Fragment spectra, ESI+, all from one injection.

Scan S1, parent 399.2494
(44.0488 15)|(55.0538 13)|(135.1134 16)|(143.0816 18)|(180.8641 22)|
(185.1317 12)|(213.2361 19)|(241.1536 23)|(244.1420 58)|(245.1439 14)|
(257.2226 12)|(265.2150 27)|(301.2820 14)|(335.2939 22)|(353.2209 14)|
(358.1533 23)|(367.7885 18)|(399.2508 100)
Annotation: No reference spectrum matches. No formula scored well. Fragments with one fitting formula: 55.0538 C4H7+, 44.0488 C2H6N+.

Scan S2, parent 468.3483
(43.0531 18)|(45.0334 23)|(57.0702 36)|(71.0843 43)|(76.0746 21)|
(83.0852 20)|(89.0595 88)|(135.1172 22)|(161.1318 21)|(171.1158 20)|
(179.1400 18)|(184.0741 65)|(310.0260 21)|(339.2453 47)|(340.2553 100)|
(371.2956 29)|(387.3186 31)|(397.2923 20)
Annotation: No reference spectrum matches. No formula scored well. Fragments with one fitting formula: 161.1318 C12H17+, 135.1172 C10H15+, 89.0595 C4H9O2+, 83.0852 C6H11+, 76.0746 C3H10NO+, 71.0843 C5H11+, 57.0702 C4H9+, 45.0334 C2H5O+, 43.0531 C3H7+. Often a marker: 89.0595 (polyethylene glycol unit); isomers are possible.

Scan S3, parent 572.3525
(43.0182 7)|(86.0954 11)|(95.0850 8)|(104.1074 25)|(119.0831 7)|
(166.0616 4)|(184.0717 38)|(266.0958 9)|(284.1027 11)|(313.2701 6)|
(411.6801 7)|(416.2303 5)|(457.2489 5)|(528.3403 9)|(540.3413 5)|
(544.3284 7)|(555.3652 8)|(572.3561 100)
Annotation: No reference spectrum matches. No formula scored well. Fragments with one fitting formula: 104.1074 C5H14NO+, 95.0850 C7H11+, 86.0954 C5H12N+, 43.0182 C2H3O+. Often a marker: 104.1074 (choline); isomers are possible.

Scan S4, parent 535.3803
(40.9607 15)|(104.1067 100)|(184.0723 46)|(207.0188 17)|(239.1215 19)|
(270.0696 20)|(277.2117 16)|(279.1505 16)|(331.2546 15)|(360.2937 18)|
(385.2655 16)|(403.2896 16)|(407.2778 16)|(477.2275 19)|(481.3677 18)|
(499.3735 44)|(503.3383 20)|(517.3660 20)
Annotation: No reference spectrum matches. No formula scored well. Neutral losses: H2O to 517.3660. Fragments with one fitting formula: 104.1067 C5H14NO+. Often a marker: 104.1067 (choline); isomers are possible.

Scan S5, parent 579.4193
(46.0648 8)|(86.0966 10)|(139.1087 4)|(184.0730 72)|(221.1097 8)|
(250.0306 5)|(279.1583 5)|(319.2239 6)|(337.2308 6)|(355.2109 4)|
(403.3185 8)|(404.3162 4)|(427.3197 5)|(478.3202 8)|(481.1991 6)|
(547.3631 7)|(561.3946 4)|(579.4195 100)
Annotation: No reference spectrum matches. No formula scored well. Fragments with one fitting formula: 86.0966 C5H12N+, 46.0648 C2H8N+.

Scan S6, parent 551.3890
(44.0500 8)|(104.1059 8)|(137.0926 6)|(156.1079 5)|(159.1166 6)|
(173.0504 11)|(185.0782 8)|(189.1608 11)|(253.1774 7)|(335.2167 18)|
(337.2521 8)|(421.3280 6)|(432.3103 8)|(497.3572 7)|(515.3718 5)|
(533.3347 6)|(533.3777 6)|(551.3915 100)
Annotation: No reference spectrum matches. No formula scored well. Neutral losses: H2O to 533.3777, 3 H2O to 497.3572. Fragments with one fitting formula: 159.1166 C12H15+, 104.1059 C5H14NO+, 44.0500 C2H6N+. Often a marker: 104.1059 (choline); isomers are possible.

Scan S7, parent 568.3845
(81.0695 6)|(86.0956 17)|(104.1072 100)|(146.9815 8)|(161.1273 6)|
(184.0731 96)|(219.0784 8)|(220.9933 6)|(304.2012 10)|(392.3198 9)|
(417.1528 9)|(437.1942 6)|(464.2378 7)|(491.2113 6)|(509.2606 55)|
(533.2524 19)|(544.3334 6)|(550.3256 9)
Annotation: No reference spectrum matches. No formula scored well. Fragments with one fitting formula: 104.1072 C5H14NO+, 86.0956 C5H12N+, 81.0695 C6H9+. Often a marker: 104.1072 (choline); isomers are possible.

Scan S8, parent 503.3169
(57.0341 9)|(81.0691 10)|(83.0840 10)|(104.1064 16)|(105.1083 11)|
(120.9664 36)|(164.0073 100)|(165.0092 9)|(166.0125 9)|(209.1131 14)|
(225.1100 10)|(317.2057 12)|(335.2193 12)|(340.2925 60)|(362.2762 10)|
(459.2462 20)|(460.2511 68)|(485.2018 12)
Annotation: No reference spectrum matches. No formula scored well. Fragments with one fitting formula: 104.1064 C5H14NO+, 57.0341 C3H5O+. Often a marker: 104.1064 (choline); isomers are possible.

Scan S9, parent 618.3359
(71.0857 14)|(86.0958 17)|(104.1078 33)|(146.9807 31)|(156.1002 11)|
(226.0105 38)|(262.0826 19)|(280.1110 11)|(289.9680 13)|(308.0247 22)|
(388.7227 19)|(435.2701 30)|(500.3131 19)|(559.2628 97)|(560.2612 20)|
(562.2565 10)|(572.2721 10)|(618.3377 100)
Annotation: Probably PC 20:1;O2, C28H54NO10P, as [M+Na]+. Confidence 0.74.
Peaks:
  71.0857 C5H11+
  86.0958 C5H12N+
  104.1078 C5H14NO+
  146.9807 C2H5NaO4P+
  156.1002 C6H15NNaO2+
  435.2701 C23H40NaO6+ loss of C5H14NO4P
  559.2628 C25H45NaO10P+ loss of C3H9N
  560.2612 C24H44NNaO10P+ loss of C4H10
  618.3377 C28H54NNaO10P+ (precursor)

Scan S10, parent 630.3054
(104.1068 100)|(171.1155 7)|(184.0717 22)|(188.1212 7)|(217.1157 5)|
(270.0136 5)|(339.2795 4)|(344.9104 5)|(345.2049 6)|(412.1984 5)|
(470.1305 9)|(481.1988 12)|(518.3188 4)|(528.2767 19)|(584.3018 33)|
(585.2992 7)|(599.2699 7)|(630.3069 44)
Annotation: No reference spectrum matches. No formula scored well. Neutral losses: CH2O2 to 584.3018. Fragments with one fitting formula: 104.1068 C5H14NO+. Often a marker: 104.1068 (choline); isomers are possible.

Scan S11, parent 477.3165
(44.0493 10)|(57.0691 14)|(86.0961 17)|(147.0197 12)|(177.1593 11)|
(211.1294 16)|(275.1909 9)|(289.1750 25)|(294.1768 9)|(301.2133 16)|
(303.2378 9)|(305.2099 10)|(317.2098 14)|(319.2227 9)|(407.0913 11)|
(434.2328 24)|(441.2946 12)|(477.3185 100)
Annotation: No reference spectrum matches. No formula scored well. Neutral losses: 2 H2O to 441.2946. Fragments with one fitting formula: 86.0961 C5H12N+, 57.0691 C4H9+, 44.0493 C2H6N+.

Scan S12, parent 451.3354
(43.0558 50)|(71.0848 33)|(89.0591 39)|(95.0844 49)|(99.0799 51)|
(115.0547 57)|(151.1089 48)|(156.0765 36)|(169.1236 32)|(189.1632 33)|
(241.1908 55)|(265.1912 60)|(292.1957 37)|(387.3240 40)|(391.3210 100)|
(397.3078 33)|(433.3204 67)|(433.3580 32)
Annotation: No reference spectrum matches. No formula scored well. Fragments with one fitting formula: 115.0547 C9H7+, 89.0591 C4H9O2+, 71.0848 C5H11+. Often a marker: 89.0591 (polyethylene glycol unit); isomers are possible.

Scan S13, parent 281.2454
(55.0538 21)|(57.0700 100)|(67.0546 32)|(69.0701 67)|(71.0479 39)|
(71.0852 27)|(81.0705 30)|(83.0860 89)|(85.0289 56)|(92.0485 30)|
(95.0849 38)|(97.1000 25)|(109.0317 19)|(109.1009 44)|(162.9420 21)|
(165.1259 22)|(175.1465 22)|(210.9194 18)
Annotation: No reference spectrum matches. No formula scored well. Fragments with one fitting formula: 109.1009 C8H13+, 97.1000 C7H13+, 95.0849 C7H11+, 81.0705 C6H9+, 71.0852 C5H11+, 69.0701 C5H9+, 67.0546 C5H7+, 57.0700 C4H9+, 55.0538 C4H7+.

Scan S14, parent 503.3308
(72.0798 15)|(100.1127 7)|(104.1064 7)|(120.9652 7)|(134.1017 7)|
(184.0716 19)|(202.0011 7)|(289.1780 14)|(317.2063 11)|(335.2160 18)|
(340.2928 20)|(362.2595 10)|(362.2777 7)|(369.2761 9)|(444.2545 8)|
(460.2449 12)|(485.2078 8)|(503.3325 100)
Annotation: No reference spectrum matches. No formula scored well. Neutral losses: C3H9N to 444.2545. Fragments with one fitting formula: 104.1064 C5H14NO+, 100.1127 C6H14N+, 72.0798 C4H10N+. Often a marker: 104.1064 (choline); isomers are possible.

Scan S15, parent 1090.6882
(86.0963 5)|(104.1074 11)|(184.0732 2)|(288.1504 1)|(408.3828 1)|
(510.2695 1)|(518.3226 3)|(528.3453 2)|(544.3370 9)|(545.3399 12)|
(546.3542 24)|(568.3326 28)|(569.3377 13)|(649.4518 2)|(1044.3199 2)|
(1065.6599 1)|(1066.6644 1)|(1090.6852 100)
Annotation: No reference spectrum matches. No formula scored well. Fragments with one fitting formula: 104.1074 C5H14NO+, 86.0963 C5H12N+. Often a marker: 104.1074 (choline); isomers are possible.

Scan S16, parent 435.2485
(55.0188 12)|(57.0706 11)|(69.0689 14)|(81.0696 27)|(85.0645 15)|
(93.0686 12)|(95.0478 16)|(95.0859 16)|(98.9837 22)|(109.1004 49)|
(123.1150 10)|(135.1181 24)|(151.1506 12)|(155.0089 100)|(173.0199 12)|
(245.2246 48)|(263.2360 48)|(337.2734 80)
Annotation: Ion formula probably C21H40O7P+. Class: Glycerophospholipids. Confidence 0.74.
Peaks:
  55.0188 C3H3O+
  57.0706 C4H9+
  69.0689 C5H9+
  81.0696 C6H9+
  85.0645 C5H9O+
  93.0686 C7H9+
  95.0478 C6H7O+
  95.0859 C7H11+
  98.9837 H4O4P+
  109.1004 C8H13+
  173.0199 C3H10O6P+
  245.2246 C18H29+ loss of C3H11O7P
  263.2360 C18H31O+ loss of C3H9O6P
  337.2734 C21H37O3+ loss of H3PO4

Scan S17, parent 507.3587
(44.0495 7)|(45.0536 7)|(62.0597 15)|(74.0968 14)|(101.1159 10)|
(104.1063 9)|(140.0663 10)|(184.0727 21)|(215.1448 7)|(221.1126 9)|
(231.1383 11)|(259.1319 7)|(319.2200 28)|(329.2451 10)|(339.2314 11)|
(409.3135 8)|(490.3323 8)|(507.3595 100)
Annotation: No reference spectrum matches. No formula scored well. Neutral losses: NH3 to 490.3323. Fragments with one fitting formula: 104.1063 C5H14NO+, 74.0968 C4H12N+, 62.0597 C2H8NO+, 44.0495 C2H6N+. Often a marker: 104.1063 (choline); isomers are possible.

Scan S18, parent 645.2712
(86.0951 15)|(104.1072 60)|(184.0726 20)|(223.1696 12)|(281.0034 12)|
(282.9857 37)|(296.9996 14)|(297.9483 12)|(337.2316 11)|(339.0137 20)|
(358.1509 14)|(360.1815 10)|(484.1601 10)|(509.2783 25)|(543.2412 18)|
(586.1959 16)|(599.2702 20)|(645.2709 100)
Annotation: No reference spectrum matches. No formula scored well. Neutral losses: C3H9N to 586.1959. Fragments with one fitting formula: 104.1072 C5H14NO+, 86.0951 C5H12N+. Often a marker: 104.1072 (choline); isomers are possible.

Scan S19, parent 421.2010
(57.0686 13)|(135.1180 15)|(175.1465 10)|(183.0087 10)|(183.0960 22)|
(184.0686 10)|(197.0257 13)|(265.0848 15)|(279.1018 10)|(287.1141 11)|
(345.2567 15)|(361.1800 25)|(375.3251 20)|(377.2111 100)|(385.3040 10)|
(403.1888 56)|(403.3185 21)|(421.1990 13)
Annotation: Ion formula probably C26H29O5+. Confidence 0.81.
Peaks:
  57.0686 C4H9+
  265.0848 C17H13O3+ loss of C9H16O2
  279.1018 C18H15O3+ loss of C8H14O2
  361.1800 C24H25O3+ loss of C2H4O2
  377.2111 C25H29O3+ loss of CO2
  403.1888 C26H27O4+ loss of H2O
  421.1990 C26H29O5+ (precursor)

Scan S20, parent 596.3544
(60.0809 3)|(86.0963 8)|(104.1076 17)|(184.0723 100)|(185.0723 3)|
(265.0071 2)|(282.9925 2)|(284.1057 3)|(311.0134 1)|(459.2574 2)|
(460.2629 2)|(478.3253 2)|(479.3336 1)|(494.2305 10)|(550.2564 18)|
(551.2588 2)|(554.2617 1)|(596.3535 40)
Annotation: Probably PC 20:1;O2, C28H54NO10P, as [M+H]+. Confidence 0.77.
Peaks:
  86.0963 C5H12N+
  104.1076 C5H14NO+
  184.0723 C5H15NO4P+
  494.2305 C22H39O10P+•
  596.3535 C28H55NO10P+ (precursor)

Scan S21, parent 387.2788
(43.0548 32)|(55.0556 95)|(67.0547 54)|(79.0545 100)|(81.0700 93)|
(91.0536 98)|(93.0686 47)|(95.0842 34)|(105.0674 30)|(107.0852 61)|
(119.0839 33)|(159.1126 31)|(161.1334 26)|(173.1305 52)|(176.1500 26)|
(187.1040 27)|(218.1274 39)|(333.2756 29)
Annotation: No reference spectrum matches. No formula scored well. Fragments with one fitting formula: 161.1334 C12H17+, 107.0852 C8H11+, 91.0536 C7H7+, 81.0700 C6H9+, 79.0545 C6H7+, 67.0547 C5H7+, 43.0548 C3H7+. Often a marker: 91.0536 (benzyl or tropylium); isomers are possible.

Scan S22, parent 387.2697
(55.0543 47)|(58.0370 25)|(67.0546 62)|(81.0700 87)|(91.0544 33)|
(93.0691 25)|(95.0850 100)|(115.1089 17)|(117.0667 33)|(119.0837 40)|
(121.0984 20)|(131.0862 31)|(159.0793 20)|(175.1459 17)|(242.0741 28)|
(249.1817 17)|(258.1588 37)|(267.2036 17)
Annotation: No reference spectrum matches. No formula scored well. Fragments with one fitting formula: 131.0862 C10H11+, 95.0850 C7H11+, 91.0544 C7H7+, 81.0700 C6H9+, 67.0546 C5H7+, 55.0543 C4H7+. Often a marker: 91.0544 (benzyl or tropylium); isomers are possible.

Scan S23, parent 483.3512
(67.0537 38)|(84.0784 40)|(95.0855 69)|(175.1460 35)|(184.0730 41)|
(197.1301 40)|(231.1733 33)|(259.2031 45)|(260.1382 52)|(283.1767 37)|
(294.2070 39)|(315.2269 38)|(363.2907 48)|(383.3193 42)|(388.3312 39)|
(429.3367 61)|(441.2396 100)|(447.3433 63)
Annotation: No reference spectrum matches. No formula scored well. Fragments with one fitting formula: 95.0855 C7H11+, 67.0537 C5H7+.

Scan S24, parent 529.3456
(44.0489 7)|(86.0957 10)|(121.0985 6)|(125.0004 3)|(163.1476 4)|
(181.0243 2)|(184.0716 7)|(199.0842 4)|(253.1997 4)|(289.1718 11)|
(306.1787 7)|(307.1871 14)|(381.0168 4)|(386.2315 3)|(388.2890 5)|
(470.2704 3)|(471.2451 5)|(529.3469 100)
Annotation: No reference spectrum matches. No formula scored well. Neutral losses: C3H9N to 470.2704. Fragments with one fitting formula: 163.1476 C12H19+, 86.0957 C5H12N+, 44.0489 C2H6N+.

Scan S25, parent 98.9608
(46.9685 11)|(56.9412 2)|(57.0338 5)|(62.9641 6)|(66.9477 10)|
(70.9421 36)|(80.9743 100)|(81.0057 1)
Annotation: Likely inorganic or metal-containing ion. Confidence 0.80.

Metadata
Organism or sample type: Homo sapiens
Mass spectrometer: 6545 Q-TOF LC/MS
Data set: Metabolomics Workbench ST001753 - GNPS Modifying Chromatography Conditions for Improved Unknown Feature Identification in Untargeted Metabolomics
